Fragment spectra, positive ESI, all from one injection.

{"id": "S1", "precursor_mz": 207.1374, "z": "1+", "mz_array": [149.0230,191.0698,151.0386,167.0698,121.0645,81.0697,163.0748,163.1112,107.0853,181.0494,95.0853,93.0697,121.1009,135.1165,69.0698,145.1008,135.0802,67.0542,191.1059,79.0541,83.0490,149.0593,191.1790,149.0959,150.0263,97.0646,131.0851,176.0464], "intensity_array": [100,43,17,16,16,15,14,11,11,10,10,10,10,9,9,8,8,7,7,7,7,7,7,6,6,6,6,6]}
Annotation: Ion formula C13H19O2+; adduct and structure open. A better scan would help confirm this. Some main peaks are unassigned, so the spectrum may be mixed. RT = 12 s

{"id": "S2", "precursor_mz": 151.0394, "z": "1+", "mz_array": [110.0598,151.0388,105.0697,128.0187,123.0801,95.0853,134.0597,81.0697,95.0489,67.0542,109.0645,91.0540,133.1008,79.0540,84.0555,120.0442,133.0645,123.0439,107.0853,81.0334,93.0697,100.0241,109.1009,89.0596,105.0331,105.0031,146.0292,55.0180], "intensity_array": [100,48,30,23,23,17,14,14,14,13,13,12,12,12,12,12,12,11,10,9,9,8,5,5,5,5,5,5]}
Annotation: Best ion formula, uncertain: C8H7O3+. Some main peaks are unassigned, so the spectrum may be mixed. RT = 20 s

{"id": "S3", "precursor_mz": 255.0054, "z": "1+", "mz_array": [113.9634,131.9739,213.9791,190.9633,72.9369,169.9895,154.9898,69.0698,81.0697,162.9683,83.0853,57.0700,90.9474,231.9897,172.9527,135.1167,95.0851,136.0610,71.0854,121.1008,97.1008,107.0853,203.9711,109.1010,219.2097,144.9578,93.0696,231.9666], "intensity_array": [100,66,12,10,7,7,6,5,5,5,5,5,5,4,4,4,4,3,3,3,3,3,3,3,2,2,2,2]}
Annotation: Probably not a sample metabolite as such: iron adduct ion, FeC8H11N2O4+. RT = 23 s

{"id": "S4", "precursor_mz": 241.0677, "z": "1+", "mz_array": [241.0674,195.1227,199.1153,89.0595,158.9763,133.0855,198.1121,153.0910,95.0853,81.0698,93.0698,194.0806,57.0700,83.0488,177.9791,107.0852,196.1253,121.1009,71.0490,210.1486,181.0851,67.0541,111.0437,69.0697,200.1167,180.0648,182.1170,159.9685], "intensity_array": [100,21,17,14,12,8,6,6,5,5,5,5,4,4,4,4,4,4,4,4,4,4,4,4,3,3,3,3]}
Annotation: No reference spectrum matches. No confident formula. Fragments with one fitting formula: 133.0855 C6H13O3+, 111.0437 C6H7O2+, 89.0595 C4H9O2+, 83.0488 C5H7O+, 81.0698 C6H9+, 71.0490 C4H7O+, 69.0697 C5H9+, 67.0541 C5H7+, 57.0700 C4H9+. RT = 30 s

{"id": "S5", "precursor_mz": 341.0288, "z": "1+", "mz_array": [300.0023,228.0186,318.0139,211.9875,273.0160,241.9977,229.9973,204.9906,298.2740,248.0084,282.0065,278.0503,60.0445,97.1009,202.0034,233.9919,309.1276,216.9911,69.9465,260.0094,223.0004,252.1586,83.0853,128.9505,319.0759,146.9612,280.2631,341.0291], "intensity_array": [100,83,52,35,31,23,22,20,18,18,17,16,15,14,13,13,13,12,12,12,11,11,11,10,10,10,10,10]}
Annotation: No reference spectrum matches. No confident formula. Neutral losses: C5H7NO3 to 211.9875. Fragments with one fitting formula: 97.1009 C7H13+, 83.0853 C6H11+, 60.0445 C2H6NO+. RT = 39 s

{"id": "S6", "precursor_mz": 216.1956, "z": "1+", "mz_array": [216.1953,116.1067,76.0755,198.1125,130.0860,198.0753,170.0806,81.0333,104.0339,156.0641,62.0602,74.0235,151.9370,144.0653,84.0806,175.0747,189.0906,85.0647,139.0726,113.0594,159.0652,95.0490,181.0851,95.0850,57.0336,67.0542,99.0437,71.0854], "intensity_array": [100,40,22,19,17,13,13,10,10,8,8,7,7,7,7,6,6,5,5,5,5,4,4,4,4,4,4,3], "ion": ["C12H26NO2+ (precursor)","C6H14NO+ (loss of C6H12O)","C3H10NO+ (loss of C9H16O)","","C6H12NO2+ (loss of C6H14)","","","C5H5O+ (loss of C7H21NO)","","","C2H8NO+ (loss of C10H18O)","C2H4NO2+ (loss of C10H22)","","","C5H10N+ (loss of C7H16O2)","","","C5H9O+ (loss of C7H17NO)","","C6H9O2+ (loss of C6H17N)","","C6H7O+ (loss of C6H19NO)","","C7H11+ (loss of C5H15NO2)","C3H5O+ (loss of C9H21NO)","C5H7+ (loss of C7H19NO2)","C5H7O2+ (loss of C7H19N)","C5H11+ (loss of C7H15NO2)"]}
Annotation: C12H26NO2+; most likely C12H25NO2 as [M+H]+. No structure assigned. RT = 40 s

{"id": "S7", "precursor_mz": 143.0700, "z": "1+", "mz_array": [120.0233,97.0646,125.0230,125.0593,143.0699,79.0541,83.0489,72.0806,55.0544,81.0697,85.0281,97.0282,98.0598,69.0697,84.9595,97.1009,83.0126,115.0864,113.0593,97.0072,100.0754,71.0488,55.0179,69.0334,83.0854,98.0961,115.0386,100.0390], "intensity_array": [100,94,86,85,50,46,46,42,40,36,29,28,24,23,22,22,21,21,18,17,16,15,15,15,14,12,12,11], "ion": ["","C6H9O+ (loss of CH2O2)","","C7H9O2+ (loss of H2O)","C7H11O3+ (precursor)","C6H7+ (loss of CH2O2 + H2O)","C5H7O+ (loss of C2H4O2)","","C4H7+ (loss of C3H4O3)","C6H9+ (loss of CH2O3)","C4H5O2+ (loss of C3H6O)","C5H5O2+ (loss of C2H6O)","","C5H9+ (loss of C2H2O3)","","","C4H3O2+ (loss of C3H8O)","","C6H9O2+ (loss of CH2O)","","","C4H7O+ (loss of C3H4O2)","C3H3O+ (loss of C4H8O2)","C4H5O+ (loss of C3H6O2)","","","C5H7O3+ (loss of C2H4)",""]}
Annotation: Ion formula C7H11O3+; adduct and structure open. RT = 43 s

{"id": "S8", "precursor_mz": 228.0862, "z": "1+", "mz_array": [166.0857,210.0755,163.9398,181.9503,116.0703,165.0879,86.0598,211.1073,183.1125,164.0701,182.0806,209.1161,86.0962,109.1010,167.0695,186.9554,146.9610,146.1171,72.0807,70.0650,67.0542,141.0651,128.9504,169.0967,168.0638,138.0911,95.0852,148.0751], "intensity_array": [100,33,20,19,19,19,15,13,12,12,11,11,11,10,9,8,8,7,7,6,6,6,6,6,6,6,5,5], "ion": ["C9H12NO2+ (loss of CH2O3)","C10H12NO4+ (loss of H2O)","","","C5H10NO2+ (loss of C5H4O3)","","C4H8NO+ (loss of C6H6O4)","","","C9H10NO2+ (loss of CH2O2 + H2O)","C9H12NO3+ (loss of CH2O2)","","","C8H13+ (loss of C2HNO5)","C9H11O3+ (loss of CH3NO2)","","","","C4H10N+ (loss of C6H4O5)","C4H8N+ (loss of C6H6O5)","C5H7+ (loss of C5H7NO5)","","","","","C8H12NO+ (loss of C2H2O4)","C7H11+ (loss of C3H3NO5)","C9H10NO+ (loss of CH4O4)"]}
Annotation: C10H14NO5+; most likely C10H13NO5 as [M+H]+. No structure assigned. RT = 47 s

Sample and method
Organism: Alternaria
MS platform: Q Exactive
Preparation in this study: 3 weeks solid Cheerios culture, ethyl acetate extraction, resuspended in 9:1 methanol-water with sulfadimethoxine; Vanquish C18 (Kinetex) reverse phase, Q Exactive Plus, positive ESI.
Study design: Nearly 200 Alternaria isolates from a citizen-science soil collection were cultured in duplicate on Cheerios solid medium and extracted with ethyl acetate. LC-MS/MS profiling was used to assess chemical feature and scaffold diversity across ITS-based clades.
Sample metadata: material: fungal culture extract; time: 3 weeks; method: C18 reverse phase, positive ESI, Q Exactive; extract: ethyl acetate
Dataset: Chemical and Genetic Fungal Diversity
